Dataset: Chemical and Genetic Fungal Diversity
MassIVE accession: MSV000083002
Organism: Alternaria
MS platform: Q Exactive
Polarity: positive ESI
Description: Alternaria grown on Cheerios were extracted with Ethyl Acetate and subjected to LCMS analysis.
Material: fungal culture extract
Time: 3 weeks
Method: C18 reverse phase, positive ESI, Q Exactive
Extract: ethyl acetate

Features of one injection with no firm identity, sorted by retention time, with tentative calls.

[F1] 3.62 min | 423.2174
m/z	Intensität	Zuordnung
279.1189	100.0
121.0645	79.7	C8H9O+
151.0725	66.3
91.0540	63.8	C7H7+
95.0490	59.4	C6H7O+
93.0697	57.6	C7H9+
107.0489	49.0	C7H7O+
105.0697	47.9	C8H9+
117.0696	47.4	C9H9+
79.0541	47.1	C6H7+
157.1008	47.0	C12H13+
129.0696	46.9	C10H9+
131.0852	46.7	C10H11+
405.2046	45.6	C23H30FO5+ (H2O lost)
153.0880	43.5
143.0853	41.0	C11H11+
107.0853	39.0	C8H11+
119.0853	38.7	C9H11+
145.1008	38.3	C11H13+
167.0671	36.0
109.0646	35.7	C7H9O+
81.0333	35.0	C5H5O+
185.0957	34.4	C13H13O+
135.0802	32.2	C9H11O+
67.0542	31.9	C5H7+
81.0698	31.4	C6H9+
95.0854	31.1	C7H11+
169.1004	30.7	C13H13+
Result: Best ion formula, uncertain: C23H32FO6+.

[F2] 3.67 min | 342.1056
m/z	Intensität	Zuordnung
342.1039	100.0	C15H17N3NaO5+ precursor
161.0592	50.1	C10H9O2+
181.0731	49.3	C10H10N2Na+
85.0282	28.6	C4H5O2+
130.0649	21.3	C9H8N+
79.0541	21.2	C6H7+
324.0939	17.2	C15H15N3NaO4+ (H2O lost)
105.0696	16.8	C8H9+
228.1012	15.1	C14H14NO2+
156.0264	11.6	C4H7NNaO4+
151.0726	11.4	C7H12NaO2+
260.0908	11.0	C14H14NO4+ (CH3N2NaO lost)
95.0489	10.8	C6H7O+
117.0696	10.4	C9H9+
93.0697	9.6	C7H9+
81.0697	9.5	C6H9+
133.0645	9.1	C9H9O+
71.0490	8.9	C4H7O+
124.0390	8.7	C6H6NO2+
136.0616	8.4
165.0880	8.4
107.0853	8.3	C8H11+
159.0799	8.2	C11H11O+
97.0646	8.1	C6H9O+
131.0852	8.1	C10H11+
119.0852	8.0	C9H11+
91.0539	7.9	C7H7+
121.0643	7.8	C8H9O+
Result: Ion C15H17N3NaO5+, likely [M+Na]+ of C15H17N3O5; structure open. Another ion of the same compound would help confirm this.

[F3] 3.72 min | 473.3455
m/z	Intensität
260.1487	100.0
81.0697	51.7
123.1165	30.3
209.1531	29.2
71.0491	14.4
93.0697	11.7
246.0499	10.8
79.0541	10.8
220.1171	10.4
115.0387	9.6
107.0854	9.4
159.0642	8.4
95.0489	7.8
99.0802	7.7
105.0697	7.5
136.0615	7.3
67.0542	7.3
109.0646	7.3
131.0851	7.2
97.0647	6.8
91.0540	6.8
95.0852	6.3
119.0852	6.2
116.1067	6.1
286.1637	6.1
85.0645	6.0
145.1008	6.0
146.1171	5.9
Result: Small ions: 146.1171 C7H16NO2+, 145.1008 C11H13+, 136.0615 C5H6N5+, 131.0851 C10H11+, 123.1165 C9H15+, 119.0852 C9H11+, 116.1067 C6H14NO+, 115.0387 C5H7O3+, 109.0646 C7H9O+, 107.0854 C8H11+, 105.0697 C8H9+, 99.0802 C6H11O+, 97.0647 C6H9O+, 95.0852 C7H11+, 95.0489 C6H7O+, 93.0697 C7H9+, 91.0540 C7H7+, 85.0645 C5H9O+, 81.0697 C6H9+, 79.0541 C6H7+, 71.0491 C4H7O+, 67.0542 C5H7+.

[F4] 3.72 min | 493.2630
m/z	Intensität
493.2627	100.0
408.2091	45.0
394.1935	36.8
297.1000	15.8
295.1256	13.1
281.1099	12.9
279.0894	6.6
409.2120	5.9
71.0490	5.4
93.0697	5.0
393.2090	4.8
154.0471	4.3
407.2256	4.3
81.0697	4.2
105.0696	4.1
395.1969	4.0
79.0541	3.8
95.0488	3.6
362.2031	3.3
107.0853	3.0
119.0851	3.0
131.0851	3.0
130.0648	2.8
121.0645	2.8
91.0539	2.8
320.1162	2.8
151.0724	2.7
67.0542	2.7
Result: Small ions: 131.0851 C10H11+, 130.0648 C9H8N+, 121.0645 C8H9O+, 119.0851 C9H11+, 107.0853 C8H11+, 105.0696 C8H9+, 95.0488 C6H7O+, 93.0697 C7H9+, 91.0539 C7H7+, 81.0697 C6H9+, 79.0541 C6H7+, 71.0490 C4H7O+, 67.0542 C5H7+.

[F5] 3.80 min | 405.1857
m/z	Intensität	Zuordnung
261.1091	100.0	C13H18NaO4+
405.1891	97.7	C20H30NaO7+ precursor
95.0489	45.6	C6H7O+
93.0697	21.3	C7H9+
79.0541	20.5	C6H7+
105.0696	20.2	C8H9+
67.0542	19.1	C5H7+
119.0853	18.6	C9H11+
91.0540	18.5	C7H7+
81.0697	18.3	C6H9+
143.0853	15.9	C11H11+
167.0679	14.9	C7H12NaO3+
131.0852	13.4	C10H11+
107.0853	12.8	C8H11+
95.0853	12.8	C7H11+
145.1009	12.7	C11H13+
117.0696	11.3	C9H9+
129.0697	10.6	C10H9+
71.0490	10.6	C4H7O+
121.0645	10.1	C8H9O+
109.0646	9.7	C7H9O+
107.0490	9.5	C7H7O+
170.0929	9.3
262.1104	9.0
171.1162	9.0	C13H15+
189.1269	8.9	C13H17O+
97.0646	8.7	C6H9O+
341.1329	8.7
Result: Best ion formula, uncertain: C20H30NaO7+.

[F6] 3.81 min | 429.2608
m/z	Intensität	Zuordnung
121.0645	100.0	C8H9O+
105.0696	31.1	C8H9+
93.0697	30.7	C7H9+
133.0645	29.8	C9H9O+
81.0697	29.4	C6H9+
95.0489	27.6	C6H7O+
153.0543	24.2	C8H9O3+
151.0748	22.1	C9H11O2+
71.0490	17.1	C4H7O+
107.0853	16.5	C8H11+
79.0541	16.1	C6H7+
299.1421	15.7
222.1117	15.1
67.0542	13.2	C5H7+
131.0853	12.3	C10H11+
109.0645	12.2	C7H9O+
411.1924	12.0
195.1008	11.9	C11H15O3+
95.0853	11.6	C7H11+
91.0540	11.6	C7H7+
119.0852	11.3	C9H11+
99.0439	11.2	C5H7O2+
139.0388	10.9	C7H7O3+
107.0490	10.0	C7H7O+
214.1066	9.8
123.0802	9.8	C8H11O+
216.1228	9.6
143.0854	9.5	C11H11+
Result: Best ion formula, uncertain: C26H37O5+. This scan alone may not settle the call.

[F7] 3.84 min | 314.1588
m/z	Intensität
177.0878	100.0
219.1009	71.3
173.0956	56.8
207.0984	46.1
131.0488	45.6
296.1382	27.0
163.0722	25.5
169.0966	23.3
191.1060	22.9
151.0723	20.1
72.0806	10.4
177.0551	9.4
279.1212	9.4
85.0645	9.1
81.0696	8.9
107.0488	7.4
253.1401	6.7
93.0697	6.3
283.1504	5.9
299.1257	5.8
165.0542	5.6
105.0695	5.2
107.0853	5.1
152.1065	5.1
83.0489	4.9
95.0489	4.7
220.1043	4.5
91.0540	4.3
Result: Ion C15H24NO6+, likely [M+NH4]+ of C15H20O6; structure open. Some main peaks are unassigned, so the spectrum may be mixed.

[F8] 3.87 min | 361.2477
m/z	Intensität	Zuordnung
361.2475	100.0	C21H33N2O3+ precursor
346.2240	26.7	C20H30N2O3+•
260.1877	13.8	C16H24N2O+•
244.0960	12.3
317.2580	12.1	C20H33N2O+ (CO2 lost)
261.1953	12.0	C16H25N2O+
95.0489	11.6	C6H7O+
190.1096	9.6	C11H14N2O+•
262.1060	9.4
290.1617	8.2	C16H22N2O3+•
247.1799	6.8	C15H23N2O+
81.0697	6.3	C6H9+
245.1647	6.3	C15H21N2O+
124.0390	6.2	C6H6NO2+
71.0490	5.9	C4H7O+
67.0542	5.9	C5H7+
342.1686	5.7
93.0697	5.7	C7H9+
79.0541	5.4	C6H7+
205.1218	5.2	C13H17O2+
107.0854	4.9	C8H11+
105.0697	4.9	C8H9+
83.0489	4.9	C5H7O+
301.2258	4.9	C19H29N2O+ (C2H4O2 lost)
95.0853	4.7	C7H11+
343.1685	4.6
165.1019	4.5	C9H13N2O+
187.1112	4.4	C13H15O+
Result: Best ion formula, uncertain: C21H33N2O3+.
Candidates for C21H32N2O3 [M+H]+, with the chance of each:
  Istaroxime, CC12CCC3C(CC(=O)C4CC(=NOCCN)CCC43C)C1CCC2=O: 0.41
  something else: 0.59

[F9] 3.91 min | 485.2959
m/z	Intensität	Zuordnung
199.1436	100.0	C10H19N2O2+
344.2168	58.0	C16H30N3O5+
86.0598	50.8	C4H8NO+
227.1384	42.4	C11H19N2O3+
72.0806	27.0	C4H10N+
255.1332	25.9	C12H19N2O4+
86.0962	16.1	C5H12N+
326.2065	9.7	C16H28N3O4+
114.0910	8.6	C6H12NO+
368.2163	7.2	C18H30N3O5+
142.0859	6.2	C7H12NO2+
345.2201	6.2
200.1472	5.7
231.1697	4.9	C11H23N2O3+
95.0489	3.4
Result: Best ion formula, uncertain: C23H41N4O7+.

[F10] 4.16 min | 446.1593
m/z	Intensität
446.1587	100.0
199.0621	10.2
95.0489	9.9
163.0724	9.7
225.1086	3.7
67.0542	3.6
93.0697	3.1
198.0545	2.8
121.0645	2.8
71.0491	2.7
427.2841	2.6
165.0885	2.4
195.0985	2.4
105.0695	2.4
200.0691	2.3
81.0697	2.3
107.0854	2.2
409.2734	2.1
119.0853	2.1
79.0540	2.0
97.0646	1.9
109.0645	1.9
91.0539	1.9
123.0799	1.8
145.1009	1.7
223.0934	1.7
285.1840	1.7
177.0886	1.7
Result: Small ions: 145.1009 C11H13+, 123.0799 C8H11O+, 121.0645 C8H9O+, 119.0853 C9H11+, 109.0645 C7H9O+, 107.0854 C8H11+, 105.0695 C8H9+, 97.0646 C6H9O+, 95.0489 C6H7O+, 93.0697 C7H9+, 91.0539 C7H7+, 81.0697 C6H9+, 79.0540 C6H7+, 71.0491 C4H7O+, 67.0542 C5H7+. Often a marker: 91.0539 (benzyl or tropylium); isomers are possible.

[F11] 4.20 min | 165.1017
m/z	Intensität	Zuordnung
70.0650	100.0	C4H8N+ (C5H5NO lost)
137.0593	37.0
109.0645	33.1	C7H9O+ (C2H4N2 lost)
83.0125	14.4
105.0696	11.4	C8H9+ (CH4N2O lost)
123.0436	9.7
165.1020	9.6	C9H13N2O+ precursor
120.0804	9.4	C8H10N+ (CH3NO lost)
119.0852	7.6
91.0539	6.2	C7H7+ (C2H6N2O lost)
81.0696	5.9	C6H9+ (C3H4N2O lost)
68.0494	5.8	C4H6N+ (C5H7NO lost)
119.0488	5.8	C8H7O+ (CH6N2 lost)
147.0435	5.1
79.0540	4.4	C6H7+ (C3H6N2O lost)
67.0541	4.4	C5H7+ (C4H6N2O lost)
95.0488	3.9
147.0801	3.8
95.0852	3.2
137.0954	3.0
Result: Ion C9H13N2O+, likely [M+H]+ of C9H12N2O; structure open.
Candidates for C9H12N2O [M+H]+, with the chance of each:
  2-(1H-pyrrol-2-yl)pyrrolidine-1-carbaldehyde, O=CN1CCCC1c1ccc[nH]1: 0.19
  3-pyrrol-1-ylpiperidin-2-one, O=C1NCCCC1n1cccc1: 0.16
  pyrrolidin-2-yl(1H-pyrrol-2-yl)methanone, O=C(c1ccc[nH]1)C1CCCN1: 0.07
  pyrrolidin-2-yl(pyrrol-1-yl)methanone, O=C(C1CCCN1)n1cccc1: 0.05
  something else: 0.53

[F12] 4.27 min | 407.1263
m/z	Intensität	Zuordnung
306.1327	100.0	C16H20NO5+
178.0858	93.6	C10H12NO2+
134.0961	20.9	C9H12N+
160.0752	11.0	C10H10NO+
95.0489	10.9	C6H7O+
307.1360	10.6
118.0648	6.7	C8H8N+
376.1506	6.6
67.0542	6.3	C5H7+
132.0805	5.9	C9H10N+
179.0891	5.7
157.0603	5.4	C6H9N2O3+
183.0649	5.3	C9H11O4+
189.1270	5.2	C13H17O+
249.1475	5.0	C15H21O3+
95.0853	4.8	C7H11+
407.1252	4.8	C19H23N2O6S+ precursor
93.0696	4.8	C7H9+
107.0853	4.6	C8H11+
81.0697	4.2	C6H9+
139.0497	4.2	C6H7N2O2+
105.0696	4.1	C8H9+
117.0695	4.1	C9H9+
69.0698	4.0
184.0683	3.8
373.1380	3.7
379.1305	3.1
Result: Best ion formula, uncertain: C19H23N2O6S+.

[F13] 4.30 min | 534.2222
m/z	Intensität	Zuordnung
344.1380	100.0	C21H18N3O2+
516.2115	22.4	C29H30N3O6+ (H2O lost)
130.0648	20.8	C9H8N+
268.1073	20.3	C15H14N3O2+
185.0704	17.9	C11H9N2O+
327.1480	16.9	C22H19N2O+
467.2776	15.3
345.1416	12.7
211.0495	11.2	C12H7N2O2+
160.0752	10.0	C10H10NO+
95.0488	9.5	C6H7O+
109.0645	9.3	C7H9O+
405.1642	8.9	C20H25N2O7+
468.2810	7.0
499.3040	6.5
335.1996	6.0	C23H27O2+
472.1833	5.9	C27H26N3O5+ (C2H6O2 lost)
479.2783	5.2
123.0800	4.7	C8H11O+
517.2141	4.6
455.2776	4.5
318.1221	4.5	C19H16N3O2+
347.1980	3.4
151.0748	3.2
515.3012	3.0
Result: Best ion formula, uncertain: C29H32N3O7+.

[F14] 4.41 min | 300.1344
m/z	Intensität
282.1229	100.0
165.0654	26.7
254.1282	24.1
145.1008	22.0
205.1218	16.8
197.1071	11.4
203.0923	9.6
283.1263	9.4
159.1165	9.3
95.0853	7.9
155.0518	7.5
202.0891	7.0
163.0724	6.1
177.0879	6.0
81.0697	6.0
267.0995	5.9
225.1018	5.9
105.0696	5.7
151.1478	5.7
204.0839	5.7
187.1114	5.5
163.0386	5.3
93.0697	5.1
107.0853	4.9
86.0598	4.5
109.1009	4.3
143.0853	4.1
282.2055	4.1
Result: Precursor loses H2O to 282.1229, CH2O2 to 254.1282. Small ions: 159.1165 C12H15+, 151.1478 C11H19+, 145.1008 C11H13+, 105.0696 C8H9+, 95.0853 C7H11+, 93.0697 C7H9+, 81.0697 C6H9+. Formula candidates: C11H23N3NaO3S+, score 0.19; C16H18N3O3+, score 0.12.

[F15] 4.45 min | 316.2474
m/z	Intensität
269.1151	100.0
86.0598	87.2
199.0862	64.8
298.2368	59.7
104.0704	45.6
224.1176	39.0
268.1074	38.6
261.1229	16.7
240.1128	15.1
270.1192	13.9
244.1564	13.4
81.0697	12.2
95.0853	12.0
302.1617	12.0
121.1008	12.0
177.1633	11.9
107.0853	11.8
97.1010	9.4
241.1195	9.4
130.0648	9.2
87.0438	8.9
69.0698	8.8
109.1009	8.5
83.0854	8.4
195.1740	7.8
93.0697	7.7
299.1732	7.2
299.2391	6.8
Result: The ion is C17H34NO4+.

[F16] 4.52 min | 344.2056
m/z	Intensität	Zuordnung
177.0878	100.0
119.0852	70.3	C9H11+
124.0389	69.9
105.0696	65.6	C8H9+
207.0984	59.8
91.0539	55.1	C7H7+
171.1162	54.5	C13H15+
81.0696	54.2	C6H9+
143.0851	50.5	C11H11+
93.0696	45.0	C7H9+
163.0722	44.3
107.0852	44.2	C8H11+
129.0695	40.5	C10H9+
145.1008	40.3	C11H13+
133.1008	35.0	C10H13+
189.1268	30.9	C13H17O+
79.0540	30.2	C6H7+
161.1319	29.6	C12H17+
95.0853	28.8	C7H11+
67.0542	27.3	C5H7+
121.0644	26.4	C8H9O+
95.0488	23.1	C6H7O+
81.0333	21.1	C5H5O+
131.0852	19.6	C10H11+
326.1738	18.2
228.0648	17.8
203.1042	17.1
133.0644	16.8	C9H9O+
Result: The ion is C17H30NO6+.

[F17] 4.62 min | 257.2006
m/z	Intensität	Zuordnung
257.2005	100.0	C17H25N2+ precursor
201.1381	26.8	C13H17N2+ (C4H8 lost)
242.1771	14.6	C16H22N2+•
227.1538	2.4	C15H19N2+ (C2H6 lost)
202.1414	1.9
105.0696	1.8	C8H9+
198.1487	1.7
69.0698	1.7	C5H9+
125.0593	1.6
71.0490	1.6
93.0696	1.5	C7H9+
81.0697	1.5	C6H9+
97.0647	1.5
95.0853	1.4	C7H11+
243.1804	1.3
157.0856	1.2
107.0852	1.1	C8H11+
95.0489	1.0
111.0800	1.0
67.0542	0.9
119.0853	0.9
223.1318	0.9
213.1389	0.9
109.1009	0.9
83.0851	0.8
Result: Ion C17H25N2+, likely [M+H]+ of C17H24N2; structure open.

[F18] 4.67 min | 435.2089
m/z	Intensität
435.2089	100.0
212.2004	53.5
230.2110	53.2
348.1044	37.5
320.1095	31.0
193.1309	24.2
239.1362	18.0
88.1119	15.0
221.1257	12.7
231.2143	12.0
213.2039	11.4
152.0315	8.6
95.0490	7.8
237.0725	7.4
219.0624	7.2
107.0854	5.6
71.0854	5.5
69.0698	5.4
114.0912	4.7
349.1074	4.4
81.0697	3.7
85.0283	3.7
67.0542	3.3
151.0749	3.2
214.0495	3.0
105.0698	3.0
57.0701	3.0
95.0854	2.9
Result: Small ions: 114.0912 C6H12NO+, 107.0854 C8H11+, 105.0698 C8H9+, 95.0854 C7H11+, 95.0490 C6H7O+, 88.1119 C5H14N+, 85.0283 C4H5O2+, 81.0697 C6H9+, 71.0854 C5H11+, 69.0698 C5H9+, 67.0542 C5H7+, 57.0701 C4H9+.

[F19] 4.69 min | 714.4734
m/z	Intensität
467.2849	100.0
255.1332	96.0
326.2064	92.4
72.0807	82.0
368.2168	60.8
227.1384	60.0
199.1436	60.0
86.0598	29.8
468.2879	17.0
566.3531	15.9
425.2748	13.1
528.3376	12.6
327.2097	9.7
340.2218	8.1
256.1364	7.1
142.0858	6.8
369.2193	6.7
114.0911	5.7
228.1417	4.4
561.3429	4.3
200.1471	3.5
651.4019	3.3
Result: Small ions: 142.0858 C7H12NO2+, 114.0911 C6H12NO+, 86.0598 C4H8NO+, 72.0807 C4H10N+.
